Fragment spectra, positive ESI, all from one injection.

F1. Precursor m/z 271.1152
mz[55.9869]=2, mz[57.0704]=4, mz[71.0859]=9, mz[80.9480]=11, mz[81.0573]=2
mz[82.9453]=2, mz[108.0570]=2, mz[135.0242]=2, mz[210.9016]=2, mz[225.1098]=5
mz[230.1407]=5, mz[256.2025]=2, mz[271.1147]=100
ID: Reads as inorganic or metal-containing ion. This scan alone may not settle the call. (p = 0.78). RT = 342 s

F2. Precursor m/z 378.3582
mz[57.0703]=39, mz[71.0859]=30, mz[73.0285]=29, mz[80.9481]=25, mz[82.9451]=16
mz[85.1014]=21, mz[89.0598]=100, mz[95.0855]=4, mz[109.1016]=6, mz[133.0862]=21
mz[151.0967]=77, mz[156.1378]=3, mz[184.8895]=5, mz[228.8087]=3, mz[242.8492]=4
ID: [M+NH4]+ of C21H44O4; a weak lead is 2-[2-(2-pentadecoxyethoxy)ethoxy]ethanol, CCCCCCCCCCCCCCCOCCOCCOCCO or something close to it. Likely class: Organooxygen compounds. (p = 0.69). RT = 342 s.
Candidates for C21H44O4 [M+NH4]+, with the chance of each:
- 2-[2-(2-pentadecoxyethoxy)ethoxy]ethanol, CCCCCCCCCCCCCCCOCCOCCOCCO, p=69%
- something else, p=31%
Peaks:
- m/z 57.0703 C4H9+
- m/z 71.0859 C5H11+
- m/z 73.0285 C3H5O2+
- m/z 85.1014 C6H13+
- m/z 95.0855 C7H11+
- m/z 109.1016 C8H13+
- m/z 151.0967 C6H15O4+

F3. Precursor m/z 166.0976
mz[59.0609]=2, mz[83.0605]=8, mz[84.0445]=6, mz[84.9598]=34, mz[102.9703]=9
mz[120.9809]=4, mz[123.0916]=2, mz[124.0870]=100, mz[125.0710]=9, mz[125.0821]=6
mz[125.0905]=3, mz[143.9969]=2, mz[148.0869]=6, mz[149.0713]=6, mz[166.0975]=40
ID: Best ion formula, uncertain: C8H12N3O+. (p = 0.68). RT = 345 s.
Candidates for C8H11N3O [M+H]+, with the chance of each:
- N-(4,6-dimethylpyrimidin-2-yl)acetamide, CC(=O)Nc1nc(C)cc(C)n1, p=4%
- 1-(4,6-dimethyl-1,3,5-triazin-2-yl)propan-2-one, CC(=O)Cc1nc(C)nc(C)n1, p=3%
- N-(2,6-dimethylpyrimidin-4-yl)acetamide, CC(=O)Nc1cc(C)nc(C)n1 (in silico), p=3%
- something else, p=90%
Peaks:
- m/z 83.0605 C4H7N2+
- m/z 84.0445 C4H6NO+
- m/z 124.0870 C6H10N3+
- m/z 125.0710 C6H9N2O+
- m/z 148.0869 C8H10N3+
- m/z 149.0713 C8H9N2O+
- m/z 166.0975 precursor

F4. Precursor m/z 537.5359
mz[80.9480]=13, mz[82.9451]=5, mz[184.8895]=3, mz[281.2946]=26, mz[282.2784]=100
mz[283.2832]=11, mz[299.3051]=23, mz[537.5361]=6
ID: [M+H]+ of C34H68N2O2; a weak lead is N-[2-(hexadecanoylamino)ethyl]hexadecanamide, CCCCCCCCCCCCCCCC(=O)NCCNC(=O)CCCCCCCCCCCCCCC or something close to it. Likely class: Fatty Acyls. (p = 0.67). RT = 348 s.
Candidates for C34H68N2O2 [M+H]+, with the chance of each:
- N-[2-(hexadecanoylamino)ethyl]hexadecanamide, CCCCCCCCCCCCCCCC(=O)NCCNC(=O)CCCCCCCCCCCCCCC, p=67%
- something else, p=33%
Peaks:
- m/z 281.2946 C18H37N2+
- m/z 282.2784 C18H36NO+
- m/z 299.3051 C18H39N2O+
- m/z 537.5361 precursor

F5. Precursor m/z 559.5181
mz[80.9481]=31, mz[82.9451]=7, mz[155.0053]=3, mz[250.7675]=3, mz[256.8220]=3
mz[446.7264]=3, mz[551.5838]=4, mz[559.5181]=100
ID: Ion formula C34H68N2NaO2+; adduct and structure open. Another ion of the same compound would help confirm this. RT = 348 s

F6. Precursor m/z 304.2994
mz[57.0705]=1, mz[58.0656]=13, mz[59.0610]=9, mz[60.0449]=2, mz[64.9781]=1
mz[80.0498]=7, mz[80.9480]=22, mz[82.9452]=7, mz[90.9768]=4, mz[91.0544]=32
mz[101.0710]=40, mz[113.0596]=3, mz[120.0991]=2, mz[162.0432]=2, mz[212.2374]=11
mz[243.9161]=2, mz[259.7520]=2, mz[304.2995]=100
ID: Ion formula C21H38N+; adduct and structure open. RT = 350 s

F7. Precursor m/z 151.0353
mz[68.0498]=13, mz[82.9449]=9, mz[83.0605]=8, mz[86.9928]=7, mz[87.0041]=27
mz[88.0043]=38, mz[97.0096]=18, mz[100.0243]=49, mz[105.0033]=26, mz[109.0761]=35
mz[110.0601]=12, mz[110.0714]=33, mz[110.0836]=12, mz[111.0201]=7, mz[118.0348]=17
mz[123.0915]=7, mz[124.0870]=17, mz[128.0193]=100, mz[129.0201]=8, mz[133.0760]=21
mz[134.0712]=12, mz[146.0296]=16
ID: Likely magnesium adduct ion: MgC5H7N2O2+. (p = 0.81). RT = 350 s

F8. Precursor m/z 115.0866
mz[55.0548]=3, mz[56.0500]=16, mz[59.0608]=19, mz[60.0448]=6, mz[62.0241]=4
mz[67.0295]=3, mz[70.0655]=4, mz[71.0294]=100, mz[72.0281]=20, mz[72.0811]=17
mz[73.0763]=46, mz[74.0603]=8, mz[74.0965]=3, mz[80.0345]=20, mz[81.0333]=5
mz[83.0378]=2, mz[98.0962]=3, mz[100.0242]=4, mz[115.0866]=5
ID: C5H11N2O+; most likely C5H10N2O as [M+H]+. No structure assigned. Much of the strong signal is not assigned to this ion. RT = 353 s

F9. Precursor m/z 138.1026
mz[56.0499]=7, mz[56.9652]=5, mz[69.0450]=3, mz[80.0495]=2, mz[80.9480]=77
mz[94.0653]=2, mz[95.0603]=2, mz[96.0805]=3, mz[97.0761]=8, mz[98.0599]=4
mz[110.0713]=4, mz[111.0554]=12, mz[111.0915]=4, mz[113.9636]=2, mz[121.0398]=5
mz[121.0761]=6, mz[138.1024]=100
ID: Best ion formula, uncertain: C7H12N3+. RT = 354 s

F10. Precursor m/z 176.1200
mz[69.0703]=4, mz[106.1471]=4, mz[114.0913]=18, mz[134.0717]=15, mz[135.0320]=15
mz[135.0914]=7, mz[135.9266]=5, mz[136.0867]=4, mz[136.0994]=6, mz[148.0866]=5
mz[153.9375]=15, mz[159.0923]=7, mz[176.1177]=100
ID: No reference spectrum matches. No formula scored well. Low-mass fragments fit 69.0703 C5H9+. RT = 357 s

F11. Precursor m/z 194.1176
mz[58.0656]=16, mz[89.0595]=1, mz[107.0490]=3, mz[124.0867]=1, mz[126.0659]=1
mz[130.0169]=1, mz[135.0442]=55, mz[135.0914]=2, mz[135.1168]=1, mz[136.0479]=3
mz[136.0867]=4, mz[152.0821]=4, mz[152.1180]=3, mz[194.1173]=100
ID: Ion formula C11H16NO2+; adduct and structure open. This scan alone may not settle the call. (p = 0.97). RT = 358 s.
Candidates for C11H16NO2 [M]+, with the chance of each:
- (4-carboxyphenyl)methyl-trimethylazanium, C[N+](C)(C)Cc1ccc(C(=O)O)cc1, p=37%
- something else, p=63%
Peaks:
- m/z 58.0656 C3H8N+
- m/z 107.0490 C7H7O+
- m/z 135.0442 C8H7O2+
- m/z 194.1173 precursor

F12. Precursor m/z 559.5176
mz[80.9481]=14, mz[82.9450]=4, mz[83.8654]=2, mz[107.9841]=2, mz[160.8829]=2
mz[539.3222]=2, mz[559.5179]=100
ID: Ion formula C34H68N2NaO2+; adduct and structure open. Another ion of the same compound would help confirm this. RT = 359 s

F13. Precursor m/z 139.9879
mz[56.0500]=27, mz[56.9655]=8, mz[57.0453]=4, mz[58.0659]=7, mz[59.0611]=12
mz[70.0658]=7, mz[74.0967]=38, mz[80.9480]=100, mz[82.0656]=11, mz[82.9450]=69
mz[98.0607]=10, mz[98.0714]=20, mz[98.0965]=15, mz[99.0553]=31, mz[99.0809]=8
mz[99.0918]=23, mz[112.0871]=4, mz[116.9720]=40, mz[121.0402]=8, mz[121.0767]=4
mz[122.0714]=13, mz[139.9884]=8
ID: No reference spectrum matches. No formula scored well. RT = 359 s

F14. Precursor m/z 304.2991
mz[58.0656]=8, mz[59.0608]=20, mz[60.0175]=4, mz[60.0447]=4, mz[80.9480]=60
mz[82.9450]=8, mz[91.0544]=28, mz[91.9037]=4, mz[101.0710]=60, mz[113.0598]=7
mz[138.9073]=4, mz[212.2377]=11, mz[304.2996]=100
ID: Ion formula C21H38N+; adduct and structure open. Much of the strong signal is not assigned to this ion. RT = 360 s

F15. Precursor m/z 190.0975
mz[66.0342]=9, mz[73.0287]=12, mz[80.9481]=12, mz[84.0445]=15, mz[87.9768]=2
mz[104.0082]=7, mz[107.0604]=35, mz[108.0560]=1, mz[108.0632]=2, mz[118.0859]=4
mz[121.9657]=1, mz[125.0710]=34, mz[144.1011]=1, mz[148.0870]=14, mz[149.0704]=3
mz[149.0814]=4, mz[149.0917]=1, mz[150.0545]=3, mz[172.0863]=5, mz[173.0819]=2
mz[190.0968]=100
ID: C10H12N3O+; most likely C10H11N3O as [M+H]+. No structure assigned. (p = 0.70). RT = 360 s.
Candidates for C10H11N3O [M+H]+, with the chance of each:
- Cc1cc(C)n2c(=O)cc(C)nc2n1 (in silico), p=12%
- something else, p=88%
Peaks:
- m/z 66.0342 C4H4N+
- m/z 84.0445 C4H6NO+
- m/z 107.0604 C6H7N2+
- m/z 125.0710 C6H9N2O+
- m/z 148.0870 C8H10N3+
- m/z 149.0704 C8H9N2O+
- m/z 172.0863 C10H10N3+
- m/z 190.0968 precursor

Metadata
Source given for the study: environmental samples
Instrument: Q Exactive
Preparation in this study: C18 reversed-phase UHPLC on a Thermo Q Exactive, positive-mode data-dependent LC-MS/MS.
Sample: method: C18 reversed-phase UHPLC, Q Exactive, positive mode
Project: EMP 500 Metabolomics
Keywords: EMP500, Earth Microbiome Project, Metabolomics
